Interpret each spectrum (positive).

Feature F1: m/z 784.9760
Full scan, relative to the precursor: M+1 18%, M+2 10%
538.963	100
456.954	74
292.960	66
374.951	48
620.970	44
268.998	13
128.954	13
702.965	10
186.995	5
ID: Probably not a sample metabolite as such: salt cluster ion, C16H27O20Na9K+. This scan alone may not settle the call. Retention 5.3 min.

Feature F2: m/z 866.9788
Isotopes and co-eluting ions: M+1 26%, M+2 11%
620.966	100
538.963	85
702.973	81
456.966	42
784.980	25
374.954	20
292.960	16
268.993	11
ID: Probably not a sample metabolite as such: salt cluster ion, C18H28O20F3Na9K+. Retention 5.3 min.

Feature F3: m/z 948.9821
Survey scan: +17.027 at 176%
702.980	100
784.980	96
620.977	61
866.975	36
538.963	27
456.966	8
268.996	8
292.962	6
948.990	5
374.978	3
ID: Probably not a sample metabolite as such: salt cluster ion, C20H33O24Na11K+. Retention 5.3 min.

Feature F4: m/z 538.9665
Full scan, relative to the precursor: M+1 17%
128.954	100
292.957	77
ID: Likely inorganic or metal-containing ion. Retention 5.3 min.

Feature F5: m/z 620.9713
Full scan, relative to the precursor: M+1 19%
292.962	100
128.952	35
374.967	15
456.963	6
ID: Likely inorganic or metal-containing ion. Retention 5.4 min.

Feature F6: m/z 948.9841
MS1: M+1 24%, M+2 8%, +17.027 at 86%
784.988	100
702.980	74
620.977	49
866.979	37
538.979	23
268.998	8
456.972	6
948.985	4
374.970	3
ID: Probably not a sample metabolite as such: salt cluster ion, C20H33O24Na11K+. Retention 5.4 min.

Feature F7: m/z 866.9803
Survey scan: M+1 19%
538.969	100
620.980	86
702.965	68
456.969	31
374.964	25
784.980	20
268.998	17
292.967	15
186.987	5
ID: Probably not a sample metabolite as such: salt cluster ion, C18H28O20F3Na9K+. Retention 5.4 min.

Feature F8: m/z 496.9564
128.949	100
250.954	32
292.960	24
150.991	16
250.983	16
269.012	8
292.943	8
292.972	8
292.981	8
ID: Likely inorganic or metal-containing ion. Retention 5.4 min.

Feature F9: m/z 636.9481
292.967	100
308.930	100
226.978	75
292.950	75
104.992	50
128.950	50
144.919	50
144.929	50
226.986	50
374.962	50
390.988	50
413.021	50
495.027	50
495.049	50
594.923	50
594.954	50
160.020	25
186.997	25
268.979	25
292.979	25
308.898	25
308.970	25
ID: Likely inorganic or metal-containing ion. The spectrum may be mixed. Retention 5.4 min.

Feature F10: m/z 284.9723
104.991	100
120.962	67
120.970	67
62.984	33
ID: Likely inorganic or metal-containing ion. Retention 5.4 min.

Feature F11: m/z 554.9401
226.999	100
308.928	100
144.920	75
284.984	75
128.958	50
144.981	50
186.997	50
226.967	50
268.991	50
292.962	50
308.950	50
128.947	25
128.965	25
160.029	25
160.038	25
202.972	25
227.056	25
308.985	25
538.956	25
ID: Likely inorganic or metal-containing ion. Retention 5.4 min.

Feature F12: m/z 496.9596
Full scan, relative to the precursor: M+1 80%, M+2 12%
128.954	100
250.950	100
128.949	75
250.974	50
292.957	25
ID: Likely inorganic or metal-containing ion. This scan alone may not settle the call. Retention 5.4 min.

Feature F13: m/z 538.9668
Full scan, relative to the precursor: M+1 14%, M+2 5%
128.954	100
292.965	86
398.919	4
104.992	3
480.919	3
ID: Likely inorganic or metal-containing ion. Retention 5.5 min.

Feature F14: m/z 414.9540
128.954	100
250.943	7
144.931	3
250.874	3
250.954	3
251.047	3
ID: Likely inorganic or metal-containing ion. Retention 5.5 min.

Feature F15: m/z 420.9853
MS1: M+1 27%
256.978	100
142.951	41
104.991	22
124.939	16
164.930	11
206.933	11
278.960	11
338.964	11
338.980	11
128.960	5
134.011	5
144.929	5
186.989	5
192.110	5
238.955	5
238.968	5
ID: Likely inorganic or metal-containing ion. Retention 5.5 min.

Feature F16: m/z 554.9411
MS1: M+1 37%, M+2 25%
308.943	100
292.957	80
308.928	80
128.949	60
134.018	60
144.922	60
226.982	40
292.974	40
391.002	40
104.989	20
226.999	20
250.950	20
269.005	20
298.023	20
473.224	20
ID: Likely inorganic or metal-containing ion. Retention 5.5 min.

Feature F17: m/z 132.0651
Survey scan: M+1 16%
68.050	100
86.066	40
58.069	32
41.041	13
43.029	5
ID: [M+H]+ of C5H9NO3; a weak lead is 4-hydroxyproline, O=C(O)C1CC(O)CN1 or something close to it. Likely class: Carboxylic acids and derivatives. Retention 5.5 min.
Peak formulas, by exact mass: 68.050 = C4H6N+ (CH2O2 + H2O lost)
Possible structures for C5H9NO3 [M+H]+ (probability): 4-hydroxyproline, O=C(O)C1CC(O)CN1: 0.47 | something else: 0.53

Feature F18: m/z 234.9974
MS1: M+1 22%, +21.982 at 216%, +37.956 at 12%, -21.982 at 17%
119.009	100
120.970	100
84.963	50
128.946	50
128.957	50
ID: Likely inorganic or metal-containing ion. Retention 5.5 min.

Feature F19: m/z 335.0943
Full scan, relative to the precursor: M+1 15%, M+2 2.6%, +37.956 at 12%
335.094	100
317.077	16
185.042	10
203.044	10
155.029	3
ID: Best ion formula, uncertain: C11H20NaO10+. Retention 5.5 min.

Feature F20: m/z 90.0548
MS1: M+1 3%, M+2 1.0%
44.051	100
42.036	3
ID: Composition C3H8NO2+; not identified further. This scan alone may not settle the call. Retention 5.6 min.

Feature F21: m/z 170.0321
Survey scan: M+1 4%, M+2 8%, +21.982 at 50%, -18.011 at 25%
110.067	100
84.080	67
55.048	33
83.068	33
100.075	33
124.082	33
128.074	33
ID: Composition C4H9KN3O2+; not identified further. Another ion of the same compound would help confirm this. Some main peaks are unassigned, so the spectrum may be mixed. Retention 5.6 min.

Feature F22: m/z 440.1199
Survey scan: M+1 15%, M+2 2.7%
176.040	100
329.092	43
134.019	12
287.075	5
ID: No annotation. Retention 5.6 min.

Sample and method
Organism: Homo sapiens
Acquired on: ABI Sciex 6600 TripleTOF
Material: Cultured cells
Genotype: wild type
Strain: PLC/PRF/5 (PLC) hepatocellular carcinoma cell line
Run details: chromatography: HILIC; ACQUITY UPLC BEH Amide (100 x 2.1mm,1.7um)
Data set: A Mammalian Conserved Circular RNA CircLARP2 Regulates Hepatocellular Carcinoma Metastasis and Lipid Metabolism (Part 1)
